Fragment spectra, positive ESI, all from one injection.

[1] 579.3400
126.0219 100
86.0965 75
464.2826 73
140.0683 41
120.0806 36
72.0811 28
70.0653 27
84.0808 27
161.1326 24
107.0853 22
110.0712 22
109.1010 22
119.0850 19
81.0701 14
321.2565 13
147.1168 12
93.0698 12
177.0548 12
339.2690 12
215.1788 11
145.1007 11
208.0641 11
Fragments with one fitting formula: 161.1326 C12H17+, 147.1168 C11H15+, 145.1007 C11H13+, 120.0806 C8H10N+, 119.0850 C9H11+, 109.1010 C8H13+, 107.0853 C8H11+, 93.0698 C7H9+, 86.0965 C5H12N+, 84.0808 C5H10N+, 81.0701 C6H9+, 72.0811 C4H10N+, 70.0653 C4H8N+. No formula scored well. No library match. tR 3.3 min.

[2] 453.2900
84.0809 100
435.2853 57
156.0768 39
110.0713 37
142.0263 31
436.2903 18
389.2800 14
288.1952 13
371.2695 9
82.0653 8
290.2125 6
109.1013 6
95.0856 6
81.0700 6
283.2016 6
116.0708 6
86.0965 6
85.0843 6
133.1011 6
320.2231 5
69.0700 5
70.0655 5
Fragments with one fitting formula: 133.1011 C10H13+, 116.0708 C5H10NO2+, 109.1013 C8H13+, 95.0856 C7H11+, 86.0965 C5H12N+, 84.0809 C5H10N+, 82.0653 C5H8N+, 81.0700 C6H9+, 69.0700 C5H9+. No formula scored well. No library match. tR 3.2 min.

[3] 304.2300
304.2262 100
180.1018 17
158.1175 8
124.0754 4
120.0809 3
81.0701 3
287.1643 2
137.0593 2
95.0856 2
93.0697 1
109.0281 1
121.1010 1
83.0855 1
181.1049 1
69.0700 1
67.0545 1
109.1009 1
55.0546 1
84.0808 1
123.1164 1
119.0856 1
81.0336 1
Fragments with one fitting formula: 95.0856 C7H11+, 93.0697 C7H9+, 84.0808 C5H10N+, 83.0855 C6H11+, 81.0701 C6H9+, 69.0700 C5H9+, 67.0545 C5H7+, 55.0546 C4H7+. No formula scored well. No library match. tR 3.3 min.

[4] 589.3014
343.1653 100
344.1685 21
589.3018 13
Tentatively C=CC1=C(C)C(CC2=NC(=Cc3[nH]c(CC4NC(=O)C(C)=C4CC)c(C)c3CCC(=O)O)C(CCC(=O)O)=C2C)NC1=O (C33H40N4O6, [M+H]+). Class: Tetrapyrroles and derivatives. Confidence 0.55. tR 3.2 min.
Structure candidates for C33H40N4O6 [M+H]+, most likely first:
C=CC1=C(C)C(CC2=NC(=Cc3[nH]c(CC4NC(=O)C(C)=C4CC)c(C)c3CCC(=O)O)C(CCC(=O)O)=C2C)NC1=O, p=55%
none of these, p=45%
Assigned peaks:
589.3018 precursor
343.1653 C19H23N2O4+

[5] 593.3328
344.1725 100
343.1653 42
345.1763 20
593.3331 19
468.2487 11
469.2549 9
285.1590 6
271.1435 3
Ion C33H45N4O6+, likely [M+H]+ of C33H44N4O6; structure open. Confidence 0.74. tR 3.2 min.
Structure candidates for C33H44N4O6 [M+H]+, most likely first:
CCC1=C(C)C(Cc2[nH]c(C=C3N=C(CC4NC(=O)C(C)C4CC)C(C)=C3CCC(=O)O)c(CCC(=O)O)c2C)NC1=O (in silico), p=16%
none of these, p=84%
Assigned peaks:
593.3331 precursor
468.2487 C26H34N3O5+
344.1725 C19H24N2O4+•
343.1653 C19H23N2O4+
285.1590 C17H21N2O2+

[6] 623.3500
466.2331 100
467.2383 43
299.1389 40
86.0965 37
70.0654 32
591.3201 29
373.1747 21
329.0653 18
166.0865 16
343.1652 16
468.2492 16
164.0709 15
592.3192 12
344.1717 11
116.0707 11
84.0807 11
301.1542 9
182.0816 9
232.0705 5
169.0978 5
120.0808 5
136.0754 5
Fragments with one fitting formula: 120.0808 C8H10N+, 116.0707 C5H10NO2+, 86.0965 C5H12N+, 84.0807 C5H10N+, 70.0654 C4H8N+. No formula scored well. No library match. tR 3.3 min.

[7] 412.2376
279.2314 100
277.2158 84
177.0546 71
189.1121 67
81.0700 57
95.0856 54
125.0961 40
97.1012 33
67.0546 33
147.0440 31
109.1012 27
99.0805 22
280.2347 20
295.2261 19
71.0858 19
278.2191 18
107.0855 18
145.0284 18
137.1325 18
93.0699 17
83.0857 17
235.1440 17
Tentative composition C18H38NO7S+. This scan alone may not settle the call. Confidence 0.67. tR 3.2 min.
Assigned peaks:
189.1121 C9H17O4+
177.0546 C10H9O3+
147.0440 C9H7O2+
145.0284 C9H5O2+
137.1325 C10H17+
125.0961 C8H13O+
109.1012 C8H13+
107.0855 C8H11+
99.0805 C6H11O+
97.1012 C7H13+
95.0856 C7H11+
93.0699 C7H9+
83.0857 C6H11+
81.0700 C6H9+
71.0858 C5H11+
67.0546 C5H7+

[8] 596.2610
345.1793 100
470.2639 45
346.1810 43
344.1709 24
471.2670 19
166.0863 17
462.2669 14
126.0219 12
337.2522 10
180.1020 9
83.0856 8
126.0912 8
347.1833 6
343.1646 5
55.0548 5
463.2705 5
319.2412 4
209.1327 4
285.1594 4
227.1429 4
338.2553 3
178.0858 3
Fragments with one fitting formula: 83.0856 C6H11+, 55.0548 C4H7+. No formula scored well. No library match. tR 3.2 min.

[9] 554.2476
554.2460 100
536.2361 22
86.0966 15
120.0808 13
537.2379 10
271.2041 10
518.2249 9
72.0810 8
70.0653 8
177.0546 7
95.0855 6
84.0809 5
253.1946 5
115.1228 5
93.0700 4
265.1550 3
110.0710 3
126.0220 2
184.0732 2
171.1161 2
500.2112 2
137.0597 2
Neutral losses: H2O to 536.2361, 2 H2O to 518.2249. Fragments with one fitting formula: 120.0808 C8H10N+, 115.1228 C6H15N2+, 110.0710 C5H8N3+, 95.0855 C7H11+, 93.0700 C7H9+, 86.0966 C5H12N+, 84.0809 C5H10N+, 72.0810 C4H10N+, 70.0653 C4H8N+. Tentative formulas, best first: C27H37N3NaO8+, score 0.22. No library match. tR 3.2 min.

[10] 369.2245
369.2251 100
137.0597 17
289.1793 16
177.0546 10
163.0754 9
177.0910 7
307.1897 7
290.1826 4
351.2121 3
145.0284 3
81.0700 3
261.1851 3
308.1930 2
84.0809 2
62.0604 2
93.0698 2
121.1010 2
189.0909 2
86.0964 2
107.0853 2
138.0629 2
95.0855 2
Fragments with one fitting formula: 107.0853 C8H11+, 95.0855 C7H11+, 93.0698 C7H9+, 86.0964 C5H12N+, 84.0809 C5H10N+, 81.0700 C6H9+, 62.0604 C2H8NO+. No formula scored well. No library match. tR 3.3 min.

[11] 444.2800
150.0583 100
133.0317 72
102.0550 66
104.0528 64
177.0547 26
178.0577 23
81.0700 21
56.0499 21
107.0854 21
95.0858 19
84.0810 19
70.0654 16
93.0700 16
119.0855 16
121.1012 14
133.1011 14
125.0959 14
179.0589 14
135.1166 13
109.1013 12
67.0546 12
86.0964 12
Fragments with one fitting formula: 135.1166 C10H15+, 133.1011 C10H13+, 119.0855 C9H11+, 109.1013 C8H13+, 107.0854 C8H11+, 102.0550 C4H8NO2+, 95.0858 C7H11+, 93.0700 C7H9+, 86.0964 C5H12N+, 84.0810 C5H10N+, 81.0700 C6H9+, 70.0654 C4H8N+, 67.0546 C5H7+, 56.0499 C3H6N+. Tentative formulas, best first: C23H42NO5S+, score 0.17. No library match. tR 3.3 min.

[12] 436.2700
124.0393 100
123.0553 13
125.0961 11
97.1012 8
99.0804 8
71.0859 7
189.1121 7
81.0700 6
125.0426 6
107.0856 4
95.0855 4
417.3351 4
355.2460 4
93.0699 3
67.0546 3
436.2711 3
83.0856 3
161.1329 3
Fragments with one fitting formula: 97.1012 C7H13+, 81.0700 C6H9+, 71.0859 C5H11+. Tentative formulas, best first: C24H38NO6+, score 0.42. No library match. tR 3.3 min.

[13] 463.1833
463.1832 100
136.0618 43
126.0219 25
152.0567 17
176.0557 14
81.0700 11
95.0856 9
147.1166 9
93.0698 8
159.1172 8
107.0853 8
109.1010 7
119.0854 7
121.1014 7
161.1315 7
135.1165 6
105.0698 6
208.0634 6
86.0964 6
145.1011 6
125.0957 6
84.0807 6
Tentatively Diferuloyl putrescine, COc1cc(C=CC(=O)NCCCCNC(=O)C=Cc2ccc(O)c(OC)c2)ccc1O or a related isomer (C24H28N2O6, [M+Na]+). Another ion of the same compound would help confirm this. Confidence 0.59. tR 3.3 min.
Assigned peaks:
463.1832 precursor
208.0634 C13H8N2O+•
176.0557 C6H10NO5+
161.1315 C12H17+
159.1172 C12H15+
147.1166 C11H15+
145.1011 C11H13+
135.1165 C10H15+
125.0957 C8H13O+
119.0854 C9H11+
109.1010 C8H13+
107.0853 C8H11+
105.0698 C8H9+
95.0856 C7H11+
93.0698 C7H9+
86.0964 C5H12N+
84.0807 C5H10N+
81.0700 C6H9+

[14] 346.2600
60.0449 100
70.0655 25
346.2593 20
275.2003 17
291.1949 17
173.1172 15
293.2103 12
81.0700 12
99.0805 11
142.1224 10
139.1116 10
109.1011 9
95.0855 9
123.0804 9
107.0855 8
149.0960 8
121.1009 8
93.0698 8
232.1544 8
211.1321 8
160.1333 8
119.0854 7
Fragments with one fitting formula: 119.0854 C9H11+, 109.1011 C8H13+, 107.0855 C8H11+, 95.0855 C7H11+, 93.0698 C7H9+, 81.0700 C6H9+, 70.0655 C4H8N+, 60.0449 C2H6NO+. Tentative formulas, best first: C18H36NO5+, score 0.26. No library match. tR 3.1 min.

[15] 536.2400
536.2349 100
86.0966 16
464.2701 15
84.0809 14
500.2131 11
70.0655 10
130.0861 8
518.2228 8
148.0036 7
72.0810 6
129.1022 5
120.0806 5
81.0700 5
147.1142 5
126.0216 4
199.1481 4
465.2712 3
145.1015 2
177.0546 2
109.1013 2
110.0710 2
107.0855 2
Tentative composition C21H38N5O9S+. The call may need more than this one scan. Confidence 0.54. tR 3.1 min.
Assigned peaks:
536.2349 precursor
464.2701 C19H38N5O8+ (C2OS lost)
199.1481 C15H19+
177.0546 C10H9O3+
145.1015 C11H13+
130.0861 C6H12NO2+
129.1022 C6H13N2O+
126.0216 C2H8NO3S+
120.0806 C8H10N+
110.0710 C5H8N3+
109.1013 C8H13+
107.0855 C8H11+
86.0966 C5H12N+
84.0809 C5H10N+
81.0700 C6H9+
72.0810 C4H10N+
70.0655 C4H8N+

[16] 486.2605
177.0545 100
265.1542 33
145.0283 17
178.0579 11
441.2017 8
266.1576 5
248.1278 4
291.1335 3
Tentative formulas, best first: C26H36N3O6+, score 0.08. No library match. tR 3.1 min.

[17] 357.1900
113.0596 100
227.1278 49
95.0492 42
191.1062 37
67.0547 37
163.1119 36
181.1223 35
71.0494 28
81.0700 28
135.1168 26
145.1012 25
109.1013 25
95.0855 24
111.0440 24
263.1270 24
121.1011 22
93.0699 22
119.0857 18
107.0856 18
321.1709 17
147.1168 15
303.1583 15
Neutral losses: 3 H2O to 303.1583. Fragments with one fitting formula: 147.1168 C11H15+, 145.1012 C11H13+, 135.1168 C10H15+, 119.0857 C9H11+, 109.1013 C8H13+, 107.0856 C8H11+, 95.0855 C7H11+, 93.0699 C7H9+, 81.0700 C6H9+, 71.0494 C4H7O+, 67.0547 C5H7+. No formula scored well. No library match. tR 3.3 min.

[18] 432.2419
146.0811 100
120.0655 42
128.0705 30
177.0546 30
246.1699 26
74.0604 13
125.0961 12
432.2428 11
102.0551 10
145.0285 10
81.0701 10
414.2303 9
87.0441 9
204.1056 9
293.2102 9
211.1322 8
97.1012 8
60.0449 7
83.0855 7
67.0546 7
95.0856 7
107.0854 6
Tentative composition C21H38NO6S+. This scan alone may not settle the call. Confidence 0.72. tR 3.3 min.
Assigned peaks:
432.2428 precursor
414.2303 C21H36NO5S+ (H2O lost)
293.2102 C18H29O3+
246.1699 C12H24NO4+
211.1322 C12H19O3+
204.1056 C9H18NO2S+
177.0546 C10H9O3+
146.0811 C6H12NO3+
145.0285 C9H5O2+
128.0705 C6H10NO2+
125.0961 C8H13O+
120.0655 C4H10NO3+
107.0854 C8H11+
102.0551 C4H8NO2+
97.1012 C7H13+
95.0856 C7H11+
87.0441 C4H7O2+
83.0855 C6H11+
81.0701 C6H9+
74.0604 C3H8NO+
67.0546 C5H7+
60.0449 C2H6NO+

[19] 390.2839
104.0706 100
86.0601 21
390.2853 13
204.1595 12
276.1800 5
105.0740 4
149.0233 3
Tentative formulas, best first: C20H40NO6+, score 0.80. Under C20H40NO6+: fragment formulas: 276.1800 C13H26NO5+, 204.1595 C10H22NO3+, 104.0706 C4H10NO2+, 86.0601 C4H8NO+. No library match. tR 3.2 min.

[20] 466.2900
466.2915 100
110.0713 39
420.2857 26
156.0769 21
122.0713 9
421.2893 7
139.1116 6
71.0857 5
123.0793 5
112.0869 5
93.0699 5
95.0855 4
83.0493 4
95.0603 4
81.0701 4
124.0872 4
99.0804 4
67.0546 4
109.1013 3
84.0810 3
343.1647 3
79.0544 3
Tentative composition C24H40N3O6+. Confidence 0.64. tR 3.2 min.
Assigned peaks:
466.2915 precursor
420.2857 C23H38N3O4+ (CH2O2 lost)
156.0769 C6H10N3O2+
139.1116 C9H15O+
124.0872 C6H10N3+
123.0793 C6H9N3+•
122.0713 C6H8N3+
112.0869 C5H10N3+
110.0713 C5H8N3+
109.1013 C8H13+
99.0804 C6H11O+
95.0855 C7H11+
95.0603 C5H7N2+
93.0699 C7H9+
84.0810 C5H10N+
83.0493 C5H7O+
81.0701 C6H9+
79.0544 C6H7+
71.0857 C5H11+
67.0546 C5H7+

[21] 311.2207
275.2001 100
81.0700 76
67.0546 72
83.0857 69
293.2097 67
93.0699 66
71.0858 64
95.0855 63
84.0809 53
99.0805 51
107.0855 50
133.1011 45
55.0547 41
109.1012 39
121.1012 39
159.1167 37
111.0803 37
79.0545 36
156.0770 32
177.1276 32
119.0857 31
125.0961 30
Neutral losses: H2O to 293.2097, 2 H2O to 275.2001. Fragments with one fitting formula: 133.1011 C10H13+, 119.0857 C9H11+, 109.1012 C8H13+, 107.0855 C8H11+, 95.0855 C7H11+, 93.0699 C7H9+, 84.0809 C5H10N+, 83.0857 C6H11+, 81.0700 C6H9+, 79.0545 C6H7+, 71.0858 C5H11+, 67.0546 C5H7+, 55.0547 C4H7+. No formula scored well. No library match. tR 3.2 min.

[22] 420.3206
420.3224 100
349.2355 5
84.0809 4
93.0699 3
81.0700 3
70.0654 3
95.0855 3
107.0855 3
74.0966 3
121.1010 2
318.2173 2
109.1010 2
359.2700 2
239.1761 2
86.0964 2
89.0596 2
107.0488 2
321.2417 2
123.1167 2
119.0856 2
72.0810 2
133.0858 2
Fragments with one fitting formula: 123.1167 C9H15+, 119.0856 C9H11+, 109.1010 C8H13+, 107.0855 C8H11+, 95.0855 C7H11+, 93.0699 C7H9+, 89.0596 C4H9O2+, 86.0964 C5H12N+, 84.0809 C5H10N+, 81.0700 C6H9+, 74.0966 C4H12N+, 72.0810 C4H10N+, 70.0654 C4H8N+. No formula scored well. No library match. tR 3.1 min.

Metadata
Species: Mus musculus
MS platform: Q Exactive
Preparation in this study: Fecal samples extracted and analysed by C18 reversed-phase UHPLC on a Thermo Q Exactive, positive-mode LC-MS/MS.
Medium: regular chow diet
Material: feces
Time: before sleep disruption
Latitude and longitude as deposited: 42.06 N, 87.67 W
Strain: C57BL/6N
Treatment: sleep disruption
Method: C18 RP UHPLC, Q Exactive, positive mode
Title: ONR MouseStudy
Keywords: Sleep Disruption
